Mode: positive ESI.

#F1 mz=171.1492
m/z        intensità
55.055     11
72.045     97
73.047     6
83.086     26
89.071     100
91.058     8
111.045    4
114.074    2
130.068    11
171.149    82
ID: Likely formula C9H18N2O ([M+H]+, ion C9H19N2O+). Estimated probability 0.89. RT 15.3 min.
Candidates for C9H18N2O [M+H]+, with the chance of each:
  3-Cyclohexyl-1,1-dimethylurea, CN(C)C(=O)NC1CCCCC1 (15%)
  none of these (85%)
Peaks:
  171.149: C9H19N2O+ precursor
  89.071: C3H9N2O+
  83.086: C6H11+
  72.045: C3H6NO+
  55.055: C4H7+

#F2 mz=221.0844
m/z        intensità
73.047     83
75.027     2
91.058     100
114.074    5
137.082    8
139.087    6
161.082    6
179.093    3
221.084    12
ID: Reads as metal adduct ion. Estimated probability 0.97. RT 15.4 min.

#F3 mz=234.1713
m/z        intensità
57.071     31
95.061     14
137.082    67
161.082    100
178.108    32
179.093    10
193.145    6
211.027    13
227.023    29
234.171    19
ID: Likely formula C12H19N5 ([M+H]+, ion C12H20N5+). Estimated probability 0.75. RT 15.3 min.
Peaks:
  234.171: C12H20N5+ precursor
  193.145: C10H17N4+
  178.108: C8H12N5+
  161.082: C8H9N4+
  137.082: C6H9N4+
  95.061: C5H7N2+
  57.071: C4H9+

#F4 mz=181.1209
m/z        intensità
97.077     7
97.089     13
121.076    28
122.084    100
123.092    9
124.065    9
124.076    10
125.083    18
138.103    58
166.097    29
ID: Low-mass fragments fit 166.097 C8H12N3O+, 138.103 C7H12N3+, 125.083 C5H9N4+, 124.076 C7H10NO+, 123.092 C7H11N2+, 121.076 C7H9N2+. RT 15.4 min.

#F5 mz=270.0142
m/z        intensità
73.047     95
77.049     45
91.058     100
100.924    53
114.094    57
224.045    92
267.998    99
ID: Reads as siloxane background ion. A better scan would help confirm this. Estimated probability 0.93. RT 15.4 min.

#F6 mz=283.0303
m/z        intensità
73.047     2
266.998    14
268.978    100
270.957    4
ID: Reads as inorganic or metal-containing ion. Estimated probability 0.80. RT 15.3 min.

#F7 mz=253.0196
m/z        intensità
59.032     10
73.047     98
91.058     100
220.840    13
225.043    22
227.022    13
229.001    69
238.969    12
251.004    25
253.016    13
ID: Reads as iron adduct ion (FeC7H17O4S+). Estimated probability 0.92. RT 15.4 min.

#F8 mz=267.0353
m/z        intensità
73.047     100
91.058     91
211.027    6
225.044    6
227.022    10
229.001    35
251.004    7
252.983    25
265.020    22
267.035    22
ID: Reads as metal adduct ion. A better scan would help confirm this. Estimated probability 0.95. RT 15.3 min.

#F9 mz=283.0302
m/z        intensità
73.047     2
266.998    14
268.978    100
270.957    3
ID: Reads as inorganic or metal-containing ion. Estimated probability 0.80. RT 15.4 min.

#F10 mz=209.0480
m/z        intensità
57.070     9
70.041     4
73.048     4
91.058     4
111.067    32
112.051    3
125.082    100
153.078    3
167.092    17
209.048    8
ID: Low-mass fragments fit 111.067 C4H7N4+. RT 15.3 min.

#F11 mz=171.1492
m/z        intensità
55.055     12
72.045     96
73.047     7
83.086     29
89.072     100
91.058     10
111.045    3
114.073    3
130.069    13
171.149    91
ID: Likely formula C9H18N2O ([M+H]+, ion C9H19N2O+). Estimated probability 0.89. RT 15.4 min.
Candidates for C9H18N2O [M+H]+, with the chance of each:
  3-Cyclohexyl-1,1-dimethylurea, CN(C)C(=O)NC1CCCCC1 (15%)
  none of these (85%)
Peaks:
  171.149: C9H19N2O+ precursor
  89.072: C3H9N2O+
  83.086: C6H11+
  72.045: C3H6NO+
  55.055: C4H7+

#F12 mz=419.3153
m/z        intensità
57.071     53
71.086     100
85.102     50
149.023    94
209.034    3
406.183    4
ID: Likely formula C26H42O4 ([M+H]+, ion C26H43O4+). Estimated probability 0.98. RT 15.4 min.
Candidates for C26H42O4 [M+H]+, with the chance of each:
  Diisononyl phthalate, CC(C)CCCCCCOC(=O)c1ccccc1C(=O)OCCCCCCC(C)C (30%)
  Bis(3,5,5-trimethylhexyl) phthalate, CC(CCOC(=O)c1ccccc1C(=O)OCCC(C)CC(C)(C)C)CC(C)(C)C (5%)
  bis(2,4-dimethylheptyl) benzene-1,2-dicarboxylate, CCCC(C)CC(C)COC(=O)c1ccccc1C(=O)OCC(C)CC(C)CCC (3%)
  none of these (62%)
Peaks:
  149.023: C8H5O3+
  85.102: C6H13+
  71.086: C5H11+
  57.071: C4H9+

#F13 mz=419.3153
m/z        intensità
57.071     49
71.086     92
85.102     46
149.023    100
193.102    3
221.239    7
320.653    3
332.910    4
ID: Likely formula C26H42O4 ([M+H]+, ion C26H43O4+). Estimated probability 0.98. RT 15.3 min.
Candidates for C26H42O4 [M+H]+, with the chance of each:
  Diisononyl phthalate, CC(C)CCCCCCOC(=O)c1ccccc1C(=O)OCCCCCCC(C)C (30%)
  Bis(3,5,5-trimethylhexyl) phthalate, CC(CCOC(=O)c1ccccc1C(=O)OCCC(C)CC(C)(C)C)CC(C)(C)C (5%)
  bis(2,4-dimethylheptyl) benzene-1,2-dicarboxylate, CCCC(C)CC(C)COC(=O)c1ccccc1C(=O)OCC(C)CC(C)CCC (3%)
  none of these (62%)
Peaks:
  149.023: C8H5O3+
  85.102: C6H13+
  71.086: C5H11+
  57.071: C4H9+

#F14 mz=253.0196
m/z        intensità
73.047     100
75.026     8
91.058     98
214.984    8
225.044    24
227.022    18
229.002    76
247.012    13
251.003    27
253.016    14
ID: Reads as iron adduct ion (FeC7H17O4S+). Estimated probability 0.92. RT 15.3 min.

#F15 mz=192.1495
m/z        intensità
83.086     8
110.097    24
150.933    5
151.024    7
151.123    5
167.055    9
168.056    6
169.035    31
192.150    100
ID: Tentative composition C11H18N3+. RT 15.4 min.

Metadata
Source given for the study: environmental samples
Mass spectrometer: Q Exactive HF
Preparation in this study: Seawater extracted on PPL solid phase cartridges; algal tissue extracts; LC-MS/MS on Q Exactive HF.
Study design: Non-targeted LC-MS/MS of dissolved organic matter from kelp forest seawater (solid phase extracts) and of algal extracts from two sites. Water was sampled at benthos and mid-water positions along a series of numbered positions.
This injection: material: seawater dissolved organic matter; extract: PPL solid phase extraction; water position: Mid_water; setting: kelp forest site 1
Project: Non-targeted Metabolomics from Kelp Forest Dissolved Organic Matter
